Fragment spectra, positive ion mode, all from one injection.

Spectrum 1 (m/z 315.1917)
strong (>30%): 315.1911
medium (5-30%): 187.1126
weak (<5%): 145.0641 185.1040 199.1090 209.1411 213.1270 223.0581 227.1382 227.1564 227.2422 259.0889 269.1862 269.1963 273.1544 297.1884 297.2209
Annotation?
Losses from the precursor: CH2O2 to 269.1862. Candidate ion formulas, none certain: C15H27N2O5+ (65% of fragment height). Top candidate: [M+H]+ of C15H26N2O5. Under C15H27N2O5+: fragments: 269.1862 C14H25N2O3+, 227.1382 C11H19N2O3+, 199.1090 C9H15N2O3+, 187.1126 C13H15O+. Retention time: 20.8 min.

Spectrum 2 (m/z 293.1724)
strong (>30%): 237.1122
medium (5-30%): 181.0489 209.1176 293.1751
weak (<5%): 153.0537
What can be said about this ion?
C17H25O4+; most likely C17H24O4 as [M+H]+. No structure assigned. This scan alone may not settle the call. Retention time: 20.7 min.
Peak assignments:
m/z 293.1751 precursor
m/z 237.1122 C13H17O4+
m/z 209.1176 C12H17O3+
m/z 181.0489 C9H9O4+

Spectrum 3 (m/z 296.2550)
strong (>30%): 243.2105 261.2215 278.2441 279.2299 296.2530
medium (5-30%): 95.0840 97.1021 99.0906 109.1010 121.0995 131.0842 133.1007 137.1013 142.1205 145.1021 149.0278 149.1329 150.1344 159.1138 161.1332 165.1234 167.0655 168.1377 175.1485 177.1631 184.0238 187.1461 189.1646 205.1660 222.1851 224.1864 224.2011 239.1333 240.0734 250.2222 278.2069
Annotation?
Composition C18H34NO2+; not identified further. This scan alone may not settle the call. Retention time: 20.6 min.
Peak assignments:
m/z 279.2299 C18H31O2+
m/z 261.2215 C18H29O+
m/z 243.2105 C18H27+
m/z 224.2011 C14H26NO+
m/z 222.1851 C14H24NO+
m/z 177.1631 C13H21+
m/z 168.1377 C10H18NO+
m/z 161.1332 C12H17+
m/z 149.1329 C11H17+
m/z 145.1021 C11H13+
m/z 133.1007 C10H13+
m/z 131.0842 C10H11+
m/z 121.0995 C9H13+
m/z 109.1010 C8H13+
m/z 97.1021 C7H13+
m/z 95.0840 C7H11+

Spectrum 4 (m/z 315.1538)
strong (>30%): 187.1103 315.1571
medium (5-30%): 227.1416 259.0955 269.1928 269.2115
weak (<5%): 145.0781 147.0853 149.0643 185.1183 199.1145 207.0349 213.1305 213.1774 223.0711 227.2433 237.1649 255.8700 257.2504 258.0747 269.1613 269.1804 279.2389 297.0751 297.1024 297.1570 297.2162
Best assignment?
C17H24NaO4+; most likely C17H24O4 as [M+Na]+. No structure assigned. This ion alone may not settle the call. Retention time: 20.7 min.
Peak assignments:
m/z 315.1571 precursor
m/z 259.0955 C13H16NaO4+
m/z 185.1183 C10H17O3+

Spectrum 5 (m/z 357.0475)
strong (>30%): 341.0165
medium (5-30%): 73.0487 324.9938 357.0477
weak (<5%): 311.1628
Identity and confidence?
Reads as siloxane background ion. Retention time: 20.7 min.

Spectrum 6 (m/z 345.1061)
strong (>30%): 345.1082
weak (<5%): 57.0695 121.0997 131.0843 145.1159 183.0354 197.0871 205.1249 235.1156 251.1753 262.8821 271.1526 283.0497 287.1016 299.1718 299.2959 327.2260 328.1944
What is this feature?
Tentative composition C20H18NaO4+. This ion alone may not settle the call. Retention time: 20.8 min.

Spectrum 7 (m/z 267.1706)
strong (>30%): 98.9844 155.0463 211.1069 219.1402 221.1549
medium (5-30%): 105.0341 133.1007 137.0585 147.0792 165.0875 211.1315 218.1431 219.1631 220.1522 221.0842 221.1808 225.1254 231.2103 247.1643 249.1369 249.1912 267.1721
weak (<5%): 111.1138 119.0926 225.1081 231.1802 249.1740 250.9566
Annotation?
C12H28O4P+; most likely C12H27O4P as [M+H]+. No structure assigned. Much of the strong signal is not assigned to this ion. Retention time: 20.7 min.

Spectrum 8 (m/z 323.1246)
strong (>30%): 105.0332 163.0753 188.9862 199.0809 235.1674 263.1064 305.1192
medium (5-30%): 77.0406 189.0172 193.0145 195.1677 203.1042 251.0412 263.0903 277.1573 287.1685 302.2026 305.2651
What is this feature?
Tentative composition C20H19O4+. This scan alone may not settle the call. Retention time: 20.8 min.

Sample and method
Species: Aspergillus sydowii
Mass spectrometer: TripleTOF 5600
Treatment: 1 M NaCl (optimal)
Material: culture supernatant
Time: 4 days
Strain: EXF-12860
Method: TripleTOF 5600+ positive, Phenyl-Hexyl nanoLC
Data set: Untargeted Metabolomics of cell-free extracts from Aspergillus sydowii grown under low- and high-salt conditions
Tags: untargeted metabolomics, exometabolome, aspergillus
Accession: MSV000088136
